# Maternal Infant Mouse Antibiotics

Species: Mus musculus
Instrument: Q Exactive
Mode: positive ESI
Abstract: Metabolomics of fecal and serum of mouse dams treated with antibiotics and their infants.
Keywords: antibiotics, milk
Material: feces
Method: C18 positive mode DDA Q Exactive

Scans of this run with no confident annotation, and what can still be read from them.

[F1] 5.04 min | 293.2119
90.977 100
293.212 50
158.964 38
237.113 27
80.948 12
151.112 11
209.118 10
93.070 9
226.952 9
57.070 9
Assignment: Composition C18H29O3+; not identified further. This scan alone may not settle the call. Much of the strong signal is not assigned to this ion.

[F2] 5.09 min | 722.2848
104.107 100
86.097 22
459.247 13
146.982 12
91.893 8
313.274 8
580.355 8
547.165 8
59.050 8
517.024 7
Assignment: By mass alone: 104.107 C5H14NO+, 86.097 C5H12N+, 59.050 C3H7O+. Often a marker: 104.107 (choline), 86.097 (leucine or isoleucine immonium); isomers are possible.

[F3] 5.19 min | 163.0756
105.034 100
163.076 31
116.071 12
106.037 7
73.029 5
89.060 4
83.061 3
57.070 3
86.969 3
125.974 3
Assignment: Composition C10H11O2+; not identified further. This scan alone may not settle the call.
Annotated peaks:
m/z 163.076 precursor
m/z 105.034 C7H5O+ loss of C3H6O
m/z 73.029 C3H5O2+ loss of C7H6
Possible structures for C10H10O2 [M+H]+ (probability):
Benzoylacetone, CC(=O)CC(=O)c1ccccc1 0.35
Allyl benzoate, C=CCOC(=O)c1ccccc1 0.16
none of these 0.49

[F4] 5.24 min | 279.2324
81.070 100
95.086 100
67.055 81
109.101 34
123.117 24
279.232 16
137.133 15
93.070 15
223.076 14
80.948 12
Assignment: Tentatively the lipid FA 18:2;O (C18H32O3, [M+H-H2O]+).
Annotated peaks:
m/z 279.232 precursor
m/z 137.133 C10H17+ loss of C8H14O2
m/z 123.117 C9H15+ loss of C9H16O2
m/z 109.101 C8H13+ loss of C10H18O2
m/z 95.086 C7H11+ loss of C11H20O2
m/z 93.070 C7H9+ loss of C11H22O2
m/z 81.070 C6H9+ loss of C12H22O2
m/z 67.055 C5H7+

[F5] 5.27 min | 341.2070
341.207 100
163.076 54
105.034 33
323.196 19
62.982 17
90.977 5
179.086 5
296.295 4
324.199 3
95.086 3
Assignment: Mass differences fit H2O to 323.196. Formula candidates: C17H29N2O5+, score 0.77. The first would be C17H28N2O5 as [M+H]+. If C17H29N2O5+: fragment formulas: 323.196 C17H27N2O4+, 179.086 C14H11+, 163.076 C10H11O2+, 105.034 C7H5O+, 95.086 C7H11+.

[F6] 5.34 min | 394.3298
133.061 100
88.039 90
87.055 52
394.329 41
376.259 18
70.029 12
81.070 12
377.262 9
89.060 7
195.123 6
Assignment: Composition C22H45NNaO3+; not identified further. This ion alone may not settle the call.

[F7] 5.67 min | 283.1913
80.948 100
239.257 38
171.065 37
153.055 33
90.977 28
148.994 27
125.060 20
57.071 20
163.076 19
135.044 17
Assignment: Ion formula probably C16H27O4+. This scan alone may not settle the call. Much of the strong signal is not assigned to this ion.

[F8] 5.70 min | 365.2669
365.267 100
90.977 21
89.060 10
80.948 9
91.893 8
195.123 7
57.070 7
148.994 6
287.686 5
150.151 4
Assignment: Ion formula probably C20H38NaO4+. This ion alone may not settle the call.

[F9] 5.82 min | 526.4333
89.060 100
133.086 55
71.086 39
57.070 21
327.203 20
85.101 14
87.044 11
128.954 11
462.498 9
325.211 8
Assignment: Tentatively CCCCCCCCCCCCCOCCOCCOCCOCCOCCOCCOCCO or a related isomer (C27H56O8, [M+NH4]+). Likely class: Organooxygen compounds.
Annotated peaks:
m/z 327.203 C14H31O8+ loss of C13H29N
m/z 87.044 C4H7O2+
m/z 85.101 C6H13+
m/z 71.086 C5H11+
m/z 57.070 C4H9+
Possible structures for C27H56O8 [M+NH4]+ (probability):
CCCCCCCCCCCCCOCCOCCOCCOCCOCCOCCOCCO 0.66
CC(C)CCCCCCCCCCOCCOCCOCCOCCOCCOCCOCCO 0.04
none of these 0.30

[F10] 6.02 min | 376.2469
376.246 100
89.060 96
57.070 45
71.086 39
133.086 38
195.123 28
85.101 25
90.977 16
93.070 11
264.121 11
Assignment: Ion formula probably C20H35NNaO4+.
Annotated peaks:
m/z 376.246 precursor
m/z 264.121 C12H19NNaO4+ loss of C8H16
m/z 93.070 C7H9+
m/z 85.101 C6H13+
m/z 71.086 C5H11+
m/z 57.070 C4H9+

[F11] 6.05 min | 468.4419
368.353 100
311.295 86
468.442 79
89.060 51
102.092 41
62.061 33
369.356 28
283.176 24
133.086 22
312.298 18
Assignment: Tentatively CCCCCCCCCCCCCCCCCC(=O)OCCN1C(C)(C)CC(O)CC1(C)C or a related isomer (C29H57NO3, [M+H]+). Likely class: Fatty Acyls.
Annotated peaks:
m/z 468.442 precursor
m/z 368.353 C23H46NO2+ loss of C6H12O
m/z 311.295 C20H39O2+ loss of C9H19NO
m/z 102.092 C5H12NO+
m/z 62.061 C2H8NO+
Possible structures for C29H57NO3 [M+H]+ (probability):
CCCCCCCCCCCCCCCCCC(=O)OCCN1C(C)(C)CC(O)CC1(C)C 0.39
none of these 0.61

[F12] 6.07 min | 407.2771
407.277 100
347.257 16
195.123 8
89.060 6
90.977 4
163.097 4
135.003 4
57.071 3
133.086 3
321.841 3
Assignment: Ion formula probably C22H40NaO5+. This ion alone may not settle the call.
Annotated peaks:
m/z 407.277 precursor
m/z 347.257 C20H36NaO3+ loss of C2H4O2
m/z 195.123 C8H19O5+
m/z 163.097 C7H15O4+
m/z 57.071 C4H9+

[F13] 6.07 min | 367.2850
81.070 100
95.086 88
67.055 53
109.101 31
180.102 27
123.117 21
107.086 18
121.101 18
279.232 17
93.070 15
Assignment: Likely formula C22H38O4 ([M+H]+, ion C22H39O4+). Likely class: Fatty Acyls.
Annotated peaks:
m/z 279.232 C18H31O2+ loss of C4H8O2
m/z 123.117 C9H15+
m/z 121.101 C9H13+
m/z 109.101 C8H13+
m/z 107.086 C8H11+
m/z 95.086 C7H11+
m/z 93.070 C7H9+
m/z 81.070 C6H9+
m/z 67.055 C5H7+

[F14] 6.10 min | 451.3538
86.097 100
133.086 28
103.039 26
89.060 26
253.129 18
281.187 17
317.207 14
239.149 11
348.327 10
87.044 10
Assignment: Likely formula C26H46N2O4 ([M+H]+, ion C26H47N2O4+).
Annotated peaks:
m/z 348.327 C23H42NO+ loss of C3H5NO3
m/z 281.187 C15H25N2O3+ loss of C11H22O
m/z 103.039 C4H7O3+
m/z 87.044 C4H7O2+
m/z 86.097 C5H12N+
Possible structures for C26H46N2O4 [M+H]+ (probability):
CCCCCC=CCC=CCCCCCCCC(=O)NC(C(=O)NCC(=O)O)C(C)CC (in silico) 0.09
none of these 0.91

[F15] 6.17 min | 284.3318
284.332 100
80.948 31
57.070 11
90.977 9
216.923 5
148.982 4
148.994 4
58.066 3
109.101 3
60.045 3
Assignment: Ion formula probably C19H42N+. This scan alone may not settle the call.

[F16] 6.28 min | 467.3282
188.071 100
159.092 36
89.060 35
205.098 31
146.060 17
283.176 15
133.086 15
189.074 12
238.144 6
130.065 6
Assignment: Tentatively the lipid FA 18:2 amide of tryptophan (C29H42N2O3, [M+H]+).
Annotated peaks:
m/z 238.144 C13H20NO3+
m/z 205.098 C11H13N2O2+
m/z 188.071 C11H10NO2+
m/z 159.092 C10H11N2+
m/z 146.060 C9H8NO+
m/z 130.065 C9H8N+

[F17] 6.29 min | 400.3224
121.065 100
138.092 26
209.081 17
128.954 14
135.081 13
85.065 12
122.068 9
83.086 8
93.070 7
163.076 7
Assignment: Tentatively the lipid FA 18:2 amide of tyramine (C26H41NO2, [M+H]+). This scan alone may not settle the call.
Annotated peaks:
m/z 163.076 C10H11O2+
m/z 138.092 C8H12NO+
m/z 135.081 C9H11O+
m/z 121.065 C8H9O+
m/z 93.070 C7H9+
m/z 85.065 C5H9O+
m/z 83.086 C6H11+

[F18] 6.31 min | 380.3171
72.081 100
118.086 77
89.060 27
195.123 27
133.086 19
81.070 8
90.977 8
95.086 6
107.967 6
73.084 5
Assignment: Likely formula C23H41NO3 ([M+H]+, ion C23H42NO3+). Likely class: Carboxylic acids and derivatives.
Annotated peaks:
m/z 118.086 C5H12NO2+
m/z 95.086 C7H11+
m/z 81.070 C6H9+
m/z 72.081 C4H10N+

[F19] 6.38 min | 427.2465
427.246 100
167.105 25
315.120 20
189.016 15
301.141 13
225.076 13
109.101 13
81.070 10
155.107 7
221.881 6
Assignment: Ion formula probably C24H36NaO5+. This scan alone may not settle the call.
Annotated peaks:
m/z 427.246 precursor
m/z 315.120 C16H20NaO5+ loss of C8H16
m/z 301.141 C16H22NaO4+ loss of C8H14O
m/z 225.076 C11H13O5+
m/z 189.016 C8H6NaO4+
m/z 167.105 C8H16NaO2+
m/z 155.107 C9H15O2+
m/z 109.101 C8H13+
m/z 81.070 C6H9+

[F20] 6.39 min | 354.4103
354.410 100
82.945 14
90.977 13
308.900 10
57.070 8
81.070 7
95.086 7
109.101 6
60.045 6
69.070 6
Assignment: By mass alone: 109.101 C8H13+, 95.086 C7H11+, 81.070 C6H9+, 69.070 C5H9+.

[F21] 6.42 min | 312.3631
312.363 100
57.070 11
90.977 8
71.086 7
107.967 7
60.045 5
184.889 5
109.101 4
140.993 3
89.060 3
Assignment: By mass alone: 109.101 C8H13+, 89.060 C4H9O2+, 71.086 C5H11+, 60.045 C2H6NO+. Often a marker: 89.060 (polyethylene glycol unit); isomers are possible.

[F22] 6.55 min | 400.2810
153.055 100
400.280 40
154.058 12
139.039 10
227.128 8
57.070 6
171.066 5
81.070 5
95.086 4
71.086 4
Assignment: By mass alone: 153.055 C8H9O3+, 139.039 C7H7O3+.

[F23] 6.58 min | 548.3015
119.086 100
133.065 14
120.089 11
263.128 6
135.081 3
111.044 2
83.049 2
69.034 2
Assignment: Formula candidates: C33H42NO6+, score 0.79. If C33H42NO6+: peaks explained: 263.128 C15H19O4+, 133.065 C9H9O+, 119.086 C9H11+.

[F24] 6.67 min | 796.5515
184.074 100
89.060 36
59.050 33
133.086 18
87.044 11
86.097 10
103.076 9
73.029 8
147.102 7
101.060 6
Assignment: By mass alone: 147.102 C7H15O3+, 133.086 C6H13O3+, 103.076 C5H11O2+, 101.060 C5H9O2+, 89.060 C4H9O2+, 87.044 C4H7O2+, 86.097 C5H12N+, 73.029 C3H5O2+, 59.050 C3H7O+. Often a marker: 133.086 (polyethylene glycol unit), 89.060 (polyethylene glycol unit); isomers are possible.

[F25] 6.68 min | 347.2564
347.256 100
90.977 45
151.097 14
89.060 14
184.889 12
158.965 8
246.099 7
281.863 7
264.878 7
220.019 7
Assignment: Composition C20H36NaO3+; not identified further. This ion alone may not settle the call.

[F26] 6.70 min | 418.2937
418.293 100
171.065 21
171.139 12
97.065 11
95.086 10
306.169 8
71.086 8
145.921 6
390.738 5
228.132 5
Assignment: Likely formula C23H41NO4 ([M+Na]+, ion C23H41NNaO4+). This ion alone may not settle the call.
Annotated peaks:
m/z 418.293 precursor
m/z 306.169 C15H25NNaO4+ loss of C8H16
m/z 171.139 C10H19O2+
m/z 171.065 C8H11O4+
m/z 97.065 C6H9O+
m/z 95.086 C7H11+
m/z 71.086 C5H11+

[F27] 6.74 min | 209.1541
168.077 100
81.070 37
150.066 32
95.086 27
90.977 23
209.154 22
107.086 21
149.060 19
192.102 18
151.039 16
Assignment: Ion formula probably C13H21O2+.

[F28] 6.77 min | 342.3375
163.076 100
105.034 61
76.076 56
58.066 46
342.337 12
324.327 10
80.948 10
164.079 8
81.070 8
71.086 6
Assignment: Likely formula C21H43NO2 ([M+H]+, ion C21H44NO2+).

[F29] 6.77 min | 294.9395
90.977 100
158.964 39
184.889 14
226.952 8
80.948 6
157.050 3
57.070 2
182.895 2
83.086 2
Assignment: Reads as inorganic or metal-containing ion.

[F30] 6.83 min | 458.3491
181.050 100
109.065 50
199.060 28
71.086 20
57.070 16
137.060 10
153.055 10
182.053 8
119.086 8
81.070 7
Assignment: Ion formula probably C25H48NO6+. This scan alone may not settle the call.
Annotated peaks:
m/z 199.060 C9H11O5+
m/z 181.050 C9H9O4+
m/z 153.055 C8H9O3+
m/z 137.060 C8H9O2+
m/z 119.086 C9H11+
m/z 109.065 C7H9O+
m/z 81.070 C6H9+
m/z 71.086 C5H11+
m/z 57.070 C4H9+

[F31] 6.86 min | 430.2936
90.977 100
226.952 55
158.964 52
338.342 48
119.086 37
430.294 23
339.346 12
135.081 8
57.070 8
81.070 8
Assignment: Composition C24H41NNaO4+; not identified further. This ion alone may not settle the call. Much of the strong signal is not assigned to this ion.

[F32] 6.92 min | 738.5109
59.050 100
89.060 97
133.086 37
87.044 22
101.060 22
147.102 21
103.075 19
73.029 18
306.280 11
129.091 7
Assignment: By mass alone: 147.102 C7H15O3+, 133.086 C6H13O3+, 129.091 C7H13O2+, 103.075 C5H11O2+, 101.060 C5H9O2+, 89.060 C4H9O2+, 87.044 C4H7O2+, 73.029 C3H5O2+, 59.050 C3H7O+. Often a marker: 133.086 (polyethylene glycol unit), 89.060 (polyethylene glycol unit); isomers are possible.

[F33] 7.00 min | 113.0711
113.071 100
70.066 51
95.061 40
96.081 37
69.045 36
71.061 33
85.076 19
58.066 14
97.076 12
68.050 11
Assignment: Likely formula C5H8N2O ([M+H]+, ion C5H9N2O+).
Annotated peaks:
m/z 113.071 precursor
m/z 95.061 C5H7N2+ loss of H2O
m/z 85.076 C4H9N2+ loss of CO
m/z 71.061 C3H7N2+ loss of C2H2O
m/z 70.066 C4H8N+ loss of HNCO
m/z 69.045 C3H5N2+ loss of C2H4O
m/z 68.050 C4H6N+ loss of CH3NO
m/z 58.066 C3H8N+ loss of C2HNO
Possible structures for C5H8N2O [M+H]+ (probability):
OCCn1ccnc1 0.14
none of these 0.86

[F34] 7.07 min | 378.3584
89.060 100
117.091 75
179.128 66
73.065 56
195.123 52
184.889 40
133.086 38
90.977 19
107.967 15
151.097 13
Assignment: Tentatively 1-[2-[2-(2-methoxyethoxy)ethoxy]ethoxy]tetradecane, CCCCCCCCCCCCCCOCCOCCOCCOC or a related isomer (C21H44O4, [M+NH4]+). This scan alone may not settle the call.
Annotated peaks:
m/z 179.128 C8H19O4+ loss of C13H29N
m/z 151.097 C6H15O4+
m/z 117.091 C6H13O2+
m/z 73.065 C4H9O+
Possible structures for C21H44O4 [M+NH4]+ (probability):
1-[2-[2-(2-methoxyethoxy)ethoxy]ethoxy]tetradecane, CCCCCCCCCCCCCCOCCOCCOCCOC 0.58
none of these 0.42
